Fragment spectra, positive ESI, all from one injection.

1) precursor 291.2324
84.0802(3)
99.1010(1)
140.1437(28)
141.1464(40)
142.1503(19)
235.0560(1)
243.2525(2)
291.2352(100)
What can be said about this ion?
Low-mass fragments fit 140.1437 C9H18N+, 84.0802 C5H10N+. No formula scored well. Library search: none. Observed at 0.9 min.

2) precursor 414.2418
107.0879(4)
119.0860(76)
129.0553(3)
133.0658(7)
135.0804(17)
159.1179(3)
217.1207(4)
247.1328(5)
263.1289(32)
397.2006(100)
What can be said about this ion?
Low-mass fragments fit 119.0860 C9H11+. Formula candidates: C20H36N3O4S+, score 0.19. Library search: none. Observed at 0.9 min.

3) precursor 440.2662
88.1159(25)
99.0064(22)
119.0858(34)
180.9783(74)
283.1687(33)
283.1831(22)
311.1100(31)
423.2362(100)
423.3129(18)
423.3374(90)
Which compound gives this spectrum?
Low-mass fragments fit 119.0858 C9H11+. No formula scored well. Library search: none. Observed at 1.1 min.

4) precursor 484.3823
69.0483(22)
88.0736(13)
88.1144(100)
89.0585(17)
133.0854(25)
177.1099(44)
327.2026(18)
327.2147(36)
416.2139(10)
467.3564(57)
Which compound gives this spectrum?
Neutral losses: NH3 to 467.3564. Low-mass fragments fit 89.0585 C4H9O2+. Often a marker: 89.0585 (polyethylene glycol unit); isomers are possible. No formula scored well. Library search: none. Observed at 1.1 min.

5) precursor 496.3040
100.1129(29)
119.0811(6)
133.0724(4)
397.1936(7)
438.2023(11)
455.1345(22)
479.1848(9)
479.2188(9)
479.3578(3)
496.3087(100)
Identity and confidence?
Low-mass fragments fit 119.0811 C4H11N2O2+, 100.1129 C6H14N+. No formula scored well. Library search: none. Observed at 1.2 min.

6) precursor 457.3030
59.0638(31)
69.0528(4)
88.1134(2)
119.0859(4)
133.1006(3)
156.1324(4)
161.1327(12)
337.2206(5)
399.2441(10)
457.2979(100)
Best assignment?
Low-mass fragments fit 161.1327 C12H17+, 119.0859 C9H11+, 88.1134 C5H14N+. No formula scored well. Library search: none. Observed at 1.2 min.

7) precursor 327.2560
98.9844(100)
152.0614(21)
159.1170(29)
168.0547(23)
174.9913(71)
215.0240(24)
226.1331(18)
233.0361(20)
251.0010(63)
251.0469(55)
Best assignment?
No formula scored well. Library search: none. Observed at 1.2 min.

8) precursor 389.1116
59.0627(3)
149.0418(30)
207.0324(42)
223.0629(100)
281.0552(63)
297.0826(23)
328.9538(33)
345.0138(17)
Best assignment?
Likely siloxane background ion. (p = 0.95). Observed at 1.3 min.

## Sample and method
Method: positive ion mode
Run type: pooled QC
Title: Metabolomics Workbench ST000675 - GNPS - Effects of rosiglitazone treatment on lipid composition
